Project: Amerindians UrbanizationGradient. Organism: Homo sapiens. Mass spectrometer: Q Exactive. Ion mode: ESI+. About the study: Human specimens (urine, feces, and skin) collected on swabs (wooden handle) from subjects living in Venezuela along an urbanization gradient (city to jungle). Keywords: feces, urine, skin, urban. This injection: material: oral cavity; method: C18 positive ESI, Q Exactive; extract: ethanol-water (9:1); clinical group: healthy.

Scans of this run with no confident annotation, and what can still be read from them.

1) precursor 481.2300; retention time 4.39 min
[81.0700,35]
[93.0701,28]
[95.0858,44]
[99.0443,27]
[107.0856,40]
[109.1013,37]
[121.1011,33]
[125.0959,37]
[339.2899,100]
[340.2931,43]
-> Low-mass fragments fit 109.1013 C8H13+, 107.0856 C8H11+, 95.0858 C7H11+, 93.0701 C7H9+, 81.0700 C6H9+. No formula scored well. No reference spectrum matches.

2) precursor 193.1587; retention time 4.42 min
[93.0700,53] (C7H9+)
[105.0699,15] (C8H9+ (loss of C5H12O))
[107.0856,21] (C8H11+ (loss of C5H10O))
[107.9601,15]
[119.0855,18] (C9H11+ (loss of C4H10O))
[130.0099,40]
[133.1013,21]
[135.1168,100] (C10H15+ (loss of C3H6O))
[147.1169,19] (C11H15+ (loss of C2H6O))
[175.1483,30] (C13H19+ (loss of H2O))
-> C13H21O+; most likely C13H20O as [M+H]+. No structure assigned. Confidence 0.80.
Candidates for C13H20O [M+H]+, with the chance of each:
1-(3-methyl-6-prop-1-en-2-ylcyclohex-2-en-1-yl)propan-2-one, C=C(C)C1CCC(C)=CC1CC(C)=O, p=20%
4-(6,6-dimethyl-2-bicyclo[3.1.1]hept-2-enyl)butan-2-one, CC(=O)CCC1=CCC2CC1C2(C)C, p=5%
CC(=O)CCC1=C(C)C=CCC1(C)C, p=4%
not listed, p=71%

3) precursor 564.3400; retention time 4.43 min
[83.0857,50] (C6H11+)
[97.1012,57] (C7H13+)
[125.0961,91]
[143.0704,41] (C7H11O3+)
[175.0966,40] (C8H15O4+)
[189.1121,79] (C9H17O4+)
[213.1122,42] (C11H17O4+)
[227.1280,100] (C12H19O4+)
[245.1382,49] (C12H21O5+)
[341.1963,34] (C18H29O6+)
-> Ion formula probably C27H50NO11+.
